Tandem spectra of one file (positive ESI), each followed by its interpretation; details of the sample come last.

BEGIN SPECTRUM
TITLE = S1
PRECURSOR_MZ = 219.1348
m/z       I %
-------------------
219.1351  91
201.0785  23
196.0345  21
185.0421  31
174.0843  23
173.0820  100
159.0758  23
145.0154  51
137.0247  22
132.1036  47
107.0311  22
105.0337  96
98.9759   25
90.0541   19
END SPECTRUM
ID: Tentative composition C9H19N2O4+. A better scan would help confirm this. It comes off at 0.8 min.

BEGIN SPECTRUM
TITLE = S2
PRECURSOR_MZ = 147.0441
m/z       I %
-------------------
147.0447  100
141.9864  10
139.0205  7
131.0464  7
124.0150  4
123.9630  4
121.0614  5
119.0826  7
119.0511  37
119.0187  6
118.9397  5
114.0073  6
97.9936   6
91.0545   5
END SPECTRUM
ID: Ion formula C9H7O2+; adduct and structure open. It comes off at 0.8 min.

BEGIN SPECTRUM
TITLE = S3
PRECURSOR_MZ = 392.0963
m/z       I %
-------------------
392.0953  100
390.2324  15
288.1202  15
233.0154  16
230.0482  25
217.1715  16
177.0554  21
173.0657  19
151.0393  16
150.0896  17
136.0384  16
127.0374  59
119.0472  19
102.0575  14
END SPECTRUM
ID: Not annotated. It comes off at 0.9 min.

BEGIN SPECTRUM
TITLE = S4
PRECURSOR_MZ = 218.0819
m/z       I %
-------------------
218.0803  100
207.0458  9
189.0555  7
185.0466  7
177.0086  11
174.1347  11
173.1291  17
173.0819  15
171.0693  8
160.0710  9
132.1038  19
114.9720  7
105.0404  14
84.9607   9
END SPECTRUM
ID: Ion formula C12H12NO3+; adduct and structure open. A better scan would help confirm this. It comes off at 0.7 min.

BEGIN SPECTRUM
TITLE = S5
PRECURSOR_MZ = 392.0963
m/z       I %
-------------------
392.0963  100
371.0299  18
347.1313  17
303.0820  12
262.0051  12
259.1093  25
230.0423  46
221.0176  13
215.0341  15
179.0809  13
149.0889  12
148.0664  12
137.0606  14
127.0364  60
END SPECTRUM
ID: Mass differences fit C6H10O5 to 230.0423. It comes off at 0.9 min.

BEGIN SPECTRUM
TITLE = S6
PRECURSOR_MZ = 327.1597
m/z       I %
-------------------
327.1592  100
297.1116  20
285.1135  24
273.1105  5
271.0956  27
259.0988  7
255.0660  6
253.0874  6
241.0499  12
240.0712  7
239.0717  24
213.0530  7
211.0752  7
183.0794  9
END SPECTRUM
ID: Likely formula C20H22O4 ([M+H]+, ion C20H23O4+). It comes off at 0.9 min.

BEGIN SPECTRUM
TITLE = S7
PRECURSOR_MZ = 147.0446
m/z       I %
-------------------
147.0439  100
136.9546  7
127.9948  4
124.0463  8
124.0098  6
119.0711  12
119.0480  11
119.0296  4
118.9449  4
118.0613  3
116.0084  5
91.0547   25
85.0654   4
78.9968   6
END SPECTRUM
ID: Tentative composition C9H7O2+. It comes off at 0.7 min.

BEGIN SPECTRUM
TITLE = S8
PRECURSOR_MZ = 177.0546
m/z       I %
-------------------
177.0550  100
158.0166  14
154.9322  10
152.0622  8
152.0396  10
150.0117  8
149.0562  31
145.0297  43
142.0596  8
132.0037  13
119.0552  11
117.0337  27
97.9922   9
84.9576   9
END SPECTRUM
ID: Likely formula C10H8O3 ([M+H]+, ion C10H9O3+). It comes off at 0.8 min.

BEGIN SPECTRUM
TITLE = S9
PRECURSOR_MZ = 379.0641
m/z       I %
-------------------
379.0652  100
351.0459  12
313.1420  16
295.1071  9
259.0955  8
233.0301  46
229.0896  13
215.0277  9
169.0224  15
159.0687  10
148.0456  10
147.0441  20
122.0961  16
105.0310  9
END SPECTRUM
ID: Tentative composition C15H16NaO10+. A better scan would help confirm this. It comes off at 0.9 min.

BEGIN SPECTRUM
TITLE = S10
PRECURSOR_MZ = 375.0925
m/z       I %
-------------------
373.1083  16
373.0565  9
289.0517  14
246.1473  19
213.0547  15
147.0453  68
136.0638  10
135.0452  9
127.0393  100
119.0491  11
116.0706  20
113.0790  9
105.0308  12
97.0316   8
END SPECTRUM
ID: Tentative composition C15H19O11+. A better scan would help confirm this. It comes off at 0.9 min.

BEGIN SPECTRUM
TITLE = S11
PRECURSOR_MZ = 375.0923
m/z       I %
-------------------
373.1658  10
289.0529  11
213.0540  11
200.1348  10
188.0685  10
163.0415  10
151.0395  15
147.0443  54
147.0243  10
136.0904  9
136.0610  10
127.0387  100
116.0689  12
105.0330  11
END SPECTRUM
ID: Tentative composition C15H19O11+. A better scan would help confirm this. Confidence 0.79. It comes off at 0.8 min.
Peak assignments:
- 213.0540 C13H9O3+ (loss of C2H10O8)
- 151.0395 C8H7O3+
- 147.0443 C9H7O2+
- 127.0387 C6H7O3+
- 105.0330 C7H5O+

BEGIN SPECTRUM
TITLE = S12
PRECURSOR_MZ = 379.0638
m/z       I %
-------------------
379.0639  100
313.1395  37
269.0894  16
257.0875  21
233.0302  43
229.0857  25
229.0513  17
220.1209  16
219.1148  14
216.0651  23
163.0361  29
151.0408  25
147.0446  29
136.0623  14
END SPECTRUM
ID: Tentative composition C15H16NaO10+. A better scan would help confirm this. Much of the strong signal is not assigned to this ion. It comes off at 0.8 min.

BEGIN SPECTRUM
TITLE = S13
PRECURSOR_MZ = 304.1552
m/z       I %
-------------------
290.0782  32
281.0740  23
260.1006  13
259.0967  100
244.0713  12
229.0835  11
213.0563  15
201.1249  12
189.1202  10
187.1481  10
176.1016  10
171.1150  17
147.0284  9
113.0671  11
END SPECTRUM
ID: Tentative composition C17H22NO4+. A better scan would help confirm this. It comes off at 0.8 min.

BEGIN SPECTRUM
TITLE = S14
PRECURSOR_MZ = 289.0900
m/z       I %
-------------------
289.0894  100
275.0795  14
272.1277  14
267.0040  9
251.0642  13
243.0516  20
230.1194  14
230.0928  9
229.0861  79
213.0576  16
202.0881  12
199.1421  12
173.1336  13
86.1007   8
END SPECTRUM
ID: No annotation. It comes off at 0.9 min.

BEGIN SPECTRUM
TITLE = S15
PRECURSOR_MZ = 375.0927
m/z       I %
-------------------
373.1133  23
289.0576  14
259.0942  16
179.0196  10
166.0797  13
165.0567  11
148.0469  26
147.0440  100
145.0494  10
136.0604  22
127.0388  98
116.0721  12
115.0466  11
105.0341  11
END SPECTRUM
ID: Tentative composition C15H19O11+. A better scan would help confirm this. Confidence 0.79. It comes off at 1.0 min.
Peak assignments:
- 179.0196 C5H7O7+ (loss of C10H12O4)
- 147.0440 C9H7O2+
- 145.0494 C6H9O4+
- 127.0388 C6H7O3+
- 105.0341 C7H5O+

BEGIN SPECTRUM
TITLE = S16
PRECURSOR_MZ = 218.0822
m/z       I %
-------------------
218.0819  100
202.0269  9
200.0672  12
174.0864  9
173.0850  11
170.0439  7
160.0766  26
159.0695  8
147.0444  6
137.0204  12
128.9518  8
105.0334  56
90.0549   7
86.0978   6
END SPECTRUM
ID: Tentative composition C12H12NO3+. A better scan would help confirm this. It comes off at 0.9 min.

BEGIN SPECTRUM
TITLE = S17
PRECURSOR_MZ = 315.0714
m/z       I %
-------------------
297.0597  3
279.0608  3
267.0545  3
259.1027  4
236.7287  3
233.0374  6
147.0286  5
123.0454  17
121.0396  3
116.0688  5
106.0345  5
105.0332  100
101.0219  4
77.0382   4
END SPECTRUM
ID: Tentative composition C13H15O9+. This ion alone may not settle the call. Confidence 0.82. It comes off at 0.9 min.
Peak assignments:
- 147.0286 C5H7O5+ (loss of C8H8O4)
- 105.0332 C7H5O+

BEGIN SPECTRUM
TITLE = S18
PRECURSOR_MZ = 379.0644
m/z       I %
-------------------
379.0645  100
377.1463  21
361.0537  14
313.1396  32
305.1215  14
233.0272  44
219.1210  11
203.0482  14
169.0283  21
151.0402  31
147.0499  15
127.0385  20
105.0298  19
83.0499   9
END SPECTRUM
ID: Tentative composition C15H16NaO10+. A better scan would help confirm this. It comes off at 1.0 min.

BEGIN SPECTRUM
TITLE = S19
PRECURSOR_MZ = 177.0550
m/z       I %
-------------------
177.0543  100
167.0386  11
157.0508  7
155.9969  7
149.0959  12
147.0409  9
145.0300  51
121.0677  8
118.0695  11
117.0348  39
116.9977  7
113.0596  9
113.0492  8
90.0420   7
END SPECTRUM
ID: Likely formula C10H8O3 ([M+H]+, ion C10H9O3+). It comes off at 0.8 min.

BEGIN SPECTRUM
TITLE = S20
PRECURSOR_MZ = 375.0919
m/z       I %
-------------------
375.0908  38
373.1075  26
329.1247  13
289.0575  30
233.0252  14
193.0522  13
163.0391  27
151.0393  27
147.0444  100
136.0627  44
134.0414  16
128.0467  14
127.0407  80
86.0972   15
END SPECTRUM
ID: Candidate ion formulas, none certain: C14H14F3N4O5+, score 0.11. It comes off at 0.9 min.

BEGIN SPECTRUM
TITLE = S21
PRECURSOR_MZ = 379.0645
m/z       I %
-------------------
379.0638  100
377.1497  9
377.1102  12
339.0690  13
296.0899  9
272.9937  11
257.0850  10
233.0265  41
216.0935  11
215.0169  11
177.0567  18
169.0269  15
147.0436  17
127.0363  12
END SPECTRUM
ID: Tentative composition C15H21Cl2N2O3S+. A better scan would help confirm this. It comes off at 0.8 min.

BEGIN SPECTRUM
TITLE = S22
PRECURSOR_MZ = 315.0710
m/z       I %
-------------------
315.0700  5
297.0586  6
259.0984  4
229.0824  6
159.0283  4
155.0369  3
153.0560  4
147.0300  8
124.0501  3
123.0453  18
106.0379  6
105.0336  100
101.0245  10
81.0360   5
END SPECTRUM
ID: Tentative composition C13H15O9+. This ion alone may not settle the call. Confidence 0.71. It comes off at 0.9 min.
Peak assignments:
- 315.0700 C13H15O9+ precursor
- 105.0336 C7H5O+

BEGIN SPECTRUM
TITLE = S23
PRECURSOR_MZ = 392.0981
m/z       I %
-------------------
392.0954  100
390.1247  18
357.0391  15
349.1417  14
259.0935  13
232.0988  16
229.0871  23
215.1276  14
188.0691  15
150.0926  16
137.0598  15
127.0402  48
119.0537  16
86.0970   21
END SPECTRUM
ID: By mass alone: 137.0598 C8H9O2+, 86.0970 C5H12N+. Possible markers: 86.0970 (leucine or isoleucine immonium). It comes off at 0.9 min.

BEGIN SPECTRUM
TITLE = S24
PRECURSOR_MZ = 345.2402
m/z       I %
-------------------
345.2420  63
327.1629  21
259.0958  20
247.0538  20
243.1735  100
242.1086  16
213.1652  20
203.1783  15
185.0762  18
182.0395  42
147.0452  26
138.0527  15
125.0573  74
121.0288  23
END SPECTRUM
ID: Tentative composition C20H34NaO3+. Much of the strong signal is not assigned to this ion. It comes off at 0.7 min.

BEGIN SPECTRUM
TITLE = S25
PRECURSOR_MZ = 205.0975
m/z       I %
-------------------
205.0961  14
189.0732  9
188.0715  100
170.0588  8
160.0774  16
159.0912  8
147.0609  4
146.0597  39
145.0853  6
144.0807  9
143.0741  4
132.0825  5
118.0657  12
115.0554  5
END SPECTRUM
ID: [M+H]+ of C11H12N2O2, probably Tryptophan, NC(Cc1c[nH]c2ccccc12)C(=O)O. A better scan would help confirm this. Confidence 0.87. It comes off at 0.9 min.
Possible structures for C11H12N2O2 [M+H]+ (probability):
- Tryptophan, NC(Cc1c[nH]c2ccccc12)C(=O)O (87%)
- not listed (13%)
Peak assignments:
- 205.0961 C11H13N2O2+ precursor
- 188.0715 C11H10NO2+ (loss of NH3)
- 159.0912 C10H11N2+ tryptophan immonium
- 146.0597 C9H8NO+ (loss of C2H5NO)
- 144.0807 C10H10N+ (loss of CH3NO2)
- 118.0657 C8H8N+ (loss of C3H5NO2)

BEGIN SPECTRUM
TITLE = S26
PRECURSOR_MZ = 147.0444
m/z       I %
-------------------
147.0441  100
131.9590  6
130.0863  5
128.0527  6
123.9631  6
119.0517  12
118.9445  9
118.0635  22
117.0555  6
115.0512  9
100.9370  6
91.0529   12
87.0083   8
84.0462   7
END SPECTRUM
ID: Ion formula C9H7O2+; adduct and structure open. A better scan would help confirm this. It comes off at 0.7 min.

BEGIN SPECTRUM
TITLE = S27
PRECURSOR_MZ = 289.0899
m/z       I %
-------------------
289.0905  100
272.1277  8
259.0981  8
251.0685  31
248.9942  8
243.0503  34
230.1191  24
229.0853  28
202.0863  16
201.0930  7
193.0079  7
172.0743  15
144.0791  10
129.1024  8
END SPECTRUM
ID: No annotation. It comes off at 0.9 min.

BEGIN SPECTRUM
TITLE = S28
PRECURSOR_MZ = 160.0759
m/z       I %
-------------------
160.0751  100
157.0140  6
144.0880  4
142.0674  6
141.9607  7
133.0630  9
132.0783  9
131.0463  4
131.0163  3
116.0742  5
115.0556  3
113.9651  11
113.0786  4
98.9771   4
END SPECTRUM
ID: Ion formula C10H10NO+; adduct and structure open. It comes off at 0.8 min.

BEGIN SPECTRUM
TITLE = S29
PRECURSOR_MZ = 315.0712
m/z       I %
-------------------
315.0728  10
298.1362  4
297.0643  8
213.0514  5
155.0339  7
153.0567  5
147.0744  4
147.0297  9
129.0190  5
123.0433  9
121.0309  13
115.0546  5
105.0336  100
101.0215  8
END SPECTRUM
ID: Likely formula C13H14O9 ([M+H]+, ion C13H15O9+). Confidence 0.71. It comes off at 0.8 min.
Peak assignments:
- 315.0728 C13H15O9+ precursor
- 155.0339 C7H7O4+ (loss of C6H8O5)
- 147.0297 C5H7O5+ (loss of C8H8O4)
- 129.0190 C5H5O4+ (loss of C8H10O5)
- 123.0433 C7H7O2+ (loss of C6H8O7)
- 115.0546 C9H7+
- 105.0336 C7H5O+

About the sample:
Organism or sample type: Citrus sinensis
Mass spectrometer: maXis 4G
Preparation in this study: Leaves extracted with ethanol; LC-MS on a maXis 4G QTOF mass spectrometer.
Material: leaf
Extract: ethanol
Method: maXis 4G LC-MS
Dataset: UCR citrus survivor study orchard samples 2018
